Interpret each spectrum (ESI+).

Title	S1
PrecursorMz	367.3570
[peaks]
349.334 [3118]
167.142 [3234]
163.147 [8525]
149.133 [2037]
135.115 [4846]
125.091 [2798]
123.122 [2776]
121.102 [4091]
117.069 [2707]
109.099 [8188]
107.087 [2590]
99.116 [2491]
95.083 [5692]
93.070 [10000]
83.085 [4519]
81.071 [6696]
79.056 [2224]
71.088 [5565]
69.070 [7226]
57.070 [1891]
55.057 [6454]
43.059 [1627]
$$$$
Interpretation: Ion C24H47O2+, likely [M+H]+ of C24H46O2; structure open. RT = 570 s

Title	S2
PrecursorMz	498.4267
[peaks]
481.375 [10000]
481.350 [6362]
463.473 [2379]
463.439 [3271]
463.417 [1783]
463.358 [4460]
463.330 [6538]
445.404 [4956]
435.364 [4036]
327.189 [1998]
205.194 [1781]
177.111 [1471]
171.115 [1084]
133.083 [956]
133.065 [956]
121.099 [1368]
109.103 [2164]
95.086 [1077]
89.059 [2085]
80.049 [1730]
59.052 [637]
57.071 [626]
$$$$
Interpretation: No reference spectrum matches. No formula scored well. Fragments with one fitting formula: 95.086 C7H11+, 89.059 C4H9O2+. Possible markers: 89.059 (polyethylene glycol unit). RT = 575 s

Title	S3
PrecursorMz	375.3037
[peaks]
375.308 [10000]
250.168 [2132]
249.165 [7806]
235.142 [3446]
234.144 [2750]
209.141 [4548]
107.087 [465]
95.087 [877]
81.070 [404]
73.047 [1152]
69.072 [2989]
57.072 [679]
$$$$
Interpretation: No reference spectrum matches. No formula scored well. Fragments with one fitting formula: 95.087 C7H11+, 81.070 C6H9+. RT = 570 s

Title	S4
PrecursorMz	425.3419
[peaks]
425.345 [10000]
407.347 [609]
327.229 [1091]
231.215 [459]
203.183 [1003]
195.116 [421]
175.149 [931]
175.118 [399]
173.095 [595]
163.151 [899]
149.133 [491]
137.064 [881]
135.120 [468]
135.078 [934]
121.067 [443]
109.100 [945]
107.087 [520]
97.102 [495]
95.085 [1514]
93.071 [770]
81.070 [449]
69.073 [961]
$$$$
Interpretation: Tentative composition C29H45O2+. RT = 574 s

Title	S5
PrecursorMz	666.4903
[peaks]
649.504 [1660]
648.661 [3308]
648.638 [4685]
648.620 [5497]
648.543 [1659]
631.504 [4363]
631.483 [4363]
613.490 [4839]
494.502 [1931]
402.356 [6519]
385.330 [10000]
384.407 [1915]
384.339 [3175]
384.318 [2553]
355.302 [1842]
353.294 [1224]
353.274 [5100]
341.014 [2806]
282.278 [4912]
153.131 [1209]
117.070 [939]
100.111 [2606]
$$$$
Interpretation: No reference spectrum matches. No formula scored well. Fragments with one fitting formula: 117.070 C9H9+, 100.111 C6H14N+. RT = 571 s

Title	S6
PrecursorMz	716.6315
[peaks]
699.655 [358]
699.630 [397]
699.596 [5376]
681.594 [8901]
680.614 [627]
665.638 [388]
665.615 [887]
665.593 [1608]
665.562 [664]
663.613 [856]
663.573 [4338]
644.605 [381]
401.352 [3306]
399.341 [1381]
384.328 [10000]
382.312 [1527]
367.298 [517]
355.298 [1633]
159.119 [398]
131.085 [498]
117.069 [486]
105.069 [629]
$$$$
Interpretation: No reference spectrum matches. Tentative formulas, best first: C42H87NO5P+ 0.16. Neutral losses: H2O + NH3 to 681.594. Fragments with one fitting formula: 105.069 C8H9+. RT = 574 s

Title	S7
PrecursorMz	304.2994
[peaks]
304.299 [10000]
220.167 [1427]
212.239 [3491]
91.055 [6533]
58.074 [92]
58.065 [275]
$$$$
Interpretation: Likely Benzododecinium, CCCCCCCCCCCC[N+](C)(C)Cc1ccccc1 or a close isomer (C21H38N, [M]+). Likely class: Benzene and substituted derivatives. A better scan would help confirm this. (p = 0.88). RT = 573 s.
Assigned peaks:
58.065 C3H8N+
91.055 C7H7+
304.299 precursor
Chance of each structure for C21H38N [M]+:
Benzododecinium, CCCCCCCCCCCC[N+](C)(C)Cc1ccccc1 (88%)
something else (12%)

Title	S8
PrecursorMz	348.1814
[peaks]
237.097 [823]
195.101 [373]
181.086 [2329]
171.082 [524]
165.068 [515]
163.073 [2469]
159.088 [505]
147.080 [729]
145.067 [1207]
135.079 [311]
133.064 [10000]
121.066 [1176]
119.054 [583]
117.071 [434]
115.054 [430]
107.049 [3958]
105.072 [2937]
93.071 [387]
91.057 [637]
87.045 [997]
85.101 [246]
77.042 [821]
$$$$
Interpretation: Ion C19H26NO5+, likely [M+NH4]+ of C19H22O5; structure open. (p = 0.73). RT = 573 s.
Assigned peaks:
87.045 C4H7O2+
107.049 C7H7O+
115.054 C9H7+
117.071 C9H9+
121.066 C8H9O+
133.064 C9H9O+
147.080 C10H11O+
171.082 C12H11O+
181.086 C10H13O3+
Chance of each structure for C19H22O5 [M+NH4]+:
OCC(O)COc1ccc(Cc2ccc(OCC3CO3)cc2)cc1 (13%)
OCC(O)COc1ccccc1Cc1ccccc1OCC1CO1 (6%)
OCC(O)COc1ccccc1Cc1ccc(OCC2CO2)cc1 (5%)
something else (76%)

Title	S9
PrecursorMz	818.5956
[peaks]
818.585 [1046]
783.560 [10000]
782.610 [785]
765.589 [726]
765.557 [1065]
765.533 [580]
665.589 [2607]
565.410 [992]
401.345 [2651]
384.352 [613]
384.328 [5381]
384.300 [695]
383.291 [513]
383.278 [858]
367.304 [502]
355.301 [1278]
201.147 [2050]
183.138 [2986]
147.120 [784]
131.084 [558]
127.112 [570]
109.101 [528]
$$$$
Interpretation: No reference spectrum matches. No formula scored well. Neutral losses: H2O + NH3 to 783.560. Fragments with one fitting formula: 109.101 C8H13+. RT = 574 s

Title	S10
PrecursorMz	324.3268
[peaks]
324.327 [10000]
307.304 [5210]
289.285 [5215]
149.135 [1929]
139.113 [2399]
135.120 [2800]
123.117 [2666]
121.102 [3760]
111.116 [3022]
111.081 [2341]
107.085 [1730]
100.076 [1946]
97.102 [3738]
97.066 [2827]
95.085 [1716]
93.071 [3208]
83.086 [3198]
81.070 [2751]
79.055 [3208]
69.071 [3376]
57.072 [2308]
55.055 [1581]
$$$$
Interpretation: Composition C21H42NO+; not identified further. (p = 0.98). RT = 575 s.
Assigned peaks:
55.055 C4H7+
69.071 C5H9+
79.055 C6H7+
81.070 C6H9+
83.086 C6H11+
93.071 C7H9+
95.085 C7H11+
97.066 C6H9O+
97.102 C7H13+
100.076 C5H10NO+
107.085 C8H11+
111.081 C7H11O+
121.102 C9H13+
123.117 C9H15+
324.327 precursor

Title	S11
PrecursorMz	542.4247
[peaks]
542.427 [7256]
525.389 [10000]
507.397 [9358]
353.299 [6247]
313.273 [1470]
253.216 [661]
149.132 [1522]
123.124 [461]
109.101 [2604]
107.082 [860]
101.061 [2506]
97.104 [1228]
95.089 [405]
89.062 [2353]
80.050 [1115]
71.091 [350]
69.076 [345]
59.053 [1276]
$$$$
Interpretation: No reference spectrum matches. No formula scored well. Fragments with one fitting formula: 109.101 C8H13+, 101.061 C5H9O2+, 80.050 C5H6N+. RT = 575 s

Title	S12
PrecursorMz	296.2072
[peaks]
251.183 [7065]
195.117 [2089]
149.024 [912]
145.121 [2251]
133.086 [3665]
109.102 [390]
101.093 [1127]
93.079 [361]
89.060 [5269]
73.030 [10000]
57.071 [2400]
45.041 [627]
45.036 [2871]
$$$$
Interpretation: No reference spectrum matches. No formula scored well. Fragments with one fitting formula: 133.086 C6H13O3+, 89.060 C4H9O2+. Possible markers: 133.086 (polyethylene glycol unit), 89.060 (polyethylene glycol unit). RT = 572 s

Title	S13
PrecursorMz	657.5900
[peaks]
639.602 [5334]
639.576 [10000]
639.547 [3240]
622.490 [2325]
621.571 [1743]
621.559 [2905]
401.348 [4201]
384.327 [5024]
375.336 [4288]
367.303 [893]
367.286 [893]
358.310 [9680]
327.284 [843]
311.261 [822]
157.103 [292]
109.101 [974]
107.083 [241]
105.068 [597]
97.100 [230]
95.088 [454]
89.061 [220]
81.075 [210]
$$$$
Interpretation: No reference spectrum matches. No formula scored well. Neutral losses: 2 H2O to 621.571. Fragments with one fitting formula: 109.101 C8H13+. RT = 575 s

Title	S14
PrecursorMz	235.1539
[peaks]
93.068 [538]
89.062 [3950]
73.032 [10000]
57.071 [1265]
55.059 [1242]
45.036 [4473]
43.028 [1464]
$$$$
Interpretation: Tentative composition C11H23O5+. This ion alone may not settle the call. Much of the strong signal is not assigned to this ion. RT = 573 s

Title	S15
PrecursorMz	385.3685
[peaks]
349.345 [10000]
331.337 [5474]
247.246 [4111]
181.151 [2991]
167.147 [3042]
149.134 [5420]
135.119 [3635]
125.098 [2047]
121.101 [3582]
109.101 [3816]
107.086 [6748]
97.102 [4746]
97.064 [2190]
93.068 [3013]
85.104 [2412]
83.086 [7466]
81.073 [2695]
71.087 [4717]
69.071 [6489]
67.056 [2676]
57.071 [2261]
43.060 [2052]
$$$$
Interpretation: Ion C24H49O3+, likely [M+H]+ of C24H48O3; structure open. RT = 571 s

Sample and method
Source given for the study: unidentified soil organisms
Instrument: TripleTOF 5600
Method: positive mode, TripleTOF 5600
Material: soil
Data set: Nitrogen deposition soil samples
Tags: untargeted soil metabolomics
MassIVE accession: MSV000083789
